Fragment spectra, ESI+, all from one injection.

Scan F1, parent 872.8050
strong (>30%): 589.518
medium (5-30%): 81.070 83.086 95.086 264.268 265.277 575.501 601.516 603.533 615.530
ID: Best ion formula, uncertain: C56H106NO5+. Eluted at 17.8 min. Collision energy 25.

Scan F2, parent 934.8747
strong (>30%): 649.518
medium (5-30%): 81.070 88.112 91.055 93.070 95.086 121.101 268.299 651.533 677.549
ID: Fragments with one fitting formula: 121.101 C9H13+, 95.086 C7H11+, 93.070 C7H9+, 91.055 C7H7+, 88.112 C5H14N+, 81.070 C6H9+. The spectrum may be mixed. Eluted at 17.7 min. Collision energy 25.

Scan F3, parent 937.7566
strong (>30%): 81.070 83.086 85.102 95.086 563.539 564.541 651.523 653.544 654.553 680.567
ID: Fragments with one fitting formula: 95.086 C7H11+, 85.102 C6H13+, 83.086 C6H11+, 81.070 C6H9+. The spectrum may be mixed. Eluted at 17.7 min. Collision energy 25.

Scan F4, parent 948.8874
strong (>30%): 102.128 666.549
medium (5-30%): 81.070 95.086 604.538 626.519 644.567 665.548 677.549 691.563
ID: Best ion formula, uncertain: C60H116NO6+. The selected precursor is its M+2 isotope peak. Estimated probability 0.66. Eluted at 17.7 min. Collision energy 25.

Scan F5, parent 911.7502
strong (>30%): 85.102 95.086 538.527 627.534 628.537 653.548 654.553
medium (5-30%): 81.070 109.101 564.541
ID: Fragments with one fitting formula: 109.101 C8H13+, 95.086 C7H11+, 85.102 C6H13+, 81.070 C6H9+. The spectrum may be mixed. Eluted at 17.7 min. Collision energy 25.

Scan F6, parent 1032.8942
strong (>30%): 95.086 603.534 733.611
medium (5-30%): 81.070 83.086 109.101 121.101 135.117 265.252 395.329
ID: Best ion formula, uncertain: C67H118NO6+. Eluted at 17.7 min. Collision energy 25.
Assigned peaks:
733.611 = C49H81O4+
603.534 = C39H71O4+
265.252 = C18H33O+
135.117 = C10H15+
121.101 = C9H13+
109.101 = C8H13+
95.086 = C7H11+
83.086 = C6H11+
81.070 = C6H9+

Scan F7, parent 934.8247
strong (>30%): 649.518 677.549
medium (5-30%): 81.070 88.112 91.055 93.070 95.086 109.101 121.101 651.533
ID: Fragments with one fitting formula: 121.101 C9H13+, 109.101 C8H13+, 95.086 C7H11+, 93.070 C7H9+, 91.055 C7H7+, 88.112 C5H14N+, 81.070 C6H9+. Eluted at 17.7 min. Collision energy 25.

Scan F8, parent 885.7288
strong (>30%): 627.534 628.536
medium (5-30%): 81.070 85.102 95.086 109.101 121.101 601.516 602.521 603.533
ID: The ion is C54H102KO6+. Another ion of the same compound would help confirm this. The spectrum may be mixed. Eluted at 17.8 min. Collision energy 25.

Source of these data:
Species: Homo sapiens
MS platform: ABI Sciex 6600 TripleTOF
Material: Cultured cells
Strain: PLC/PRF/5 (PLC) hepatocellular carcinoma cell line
Genotype: wild type
Run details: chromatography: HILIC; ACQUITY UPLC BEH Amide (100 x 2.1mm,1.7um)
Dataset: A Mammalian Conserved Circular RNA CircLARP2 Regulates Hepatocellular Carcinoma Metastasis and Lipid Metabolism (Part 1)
